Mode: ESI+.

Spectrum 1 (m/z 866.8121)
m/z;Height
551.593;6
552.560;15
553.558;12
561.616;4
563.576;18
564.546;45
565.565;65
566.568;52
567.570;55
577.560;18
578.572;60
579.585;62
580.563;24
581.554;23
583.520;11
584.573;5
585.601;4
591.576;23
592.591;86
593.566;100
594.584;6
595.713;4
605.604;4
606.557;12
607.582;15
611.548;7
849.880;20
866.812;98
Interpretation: Best ion formula, uncertain: C54H106NO6+. What was isolated is the M+2 isotope of that ion. Retention 1712 s.

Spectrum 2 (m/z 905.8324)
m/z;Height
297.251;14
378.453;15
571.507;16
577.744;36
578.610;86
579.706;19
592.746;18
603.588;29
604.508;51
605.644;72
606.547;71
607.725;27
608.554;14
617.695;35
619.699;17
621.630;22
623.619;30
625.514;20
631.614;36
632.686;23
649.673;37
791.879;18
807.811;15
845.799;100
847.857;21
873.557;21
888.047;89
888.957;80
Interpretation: Best ion formula, uncertain: C56H109N2O6+. This ion alone may not settle the call. Retention 1713 s.

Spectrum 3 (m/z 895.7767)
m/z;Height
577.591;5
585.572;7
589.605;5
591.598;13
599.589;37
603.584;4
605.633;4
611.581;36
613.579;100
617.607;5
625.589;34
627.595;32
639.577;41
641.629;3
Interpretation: Likely formula C56H104O6 ([M+Na]+, ion C56H104NaO6+). Likely class: Glycerolipids. A better scan would help confirm this. Retention 1712 s.
Peaks: m/z 611.581 C42H75O2+ | m/z 613.579 C38H77O5+ | m/z 627.595 C39H79O5+

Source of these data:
Organism or sample type: Homo sapiens
Mass spectrometer: LTQ Orbitrap Velos
Material: cells
Time: 48 h
Treatment: viral protein N plasmid
Strain: HEK293T
Data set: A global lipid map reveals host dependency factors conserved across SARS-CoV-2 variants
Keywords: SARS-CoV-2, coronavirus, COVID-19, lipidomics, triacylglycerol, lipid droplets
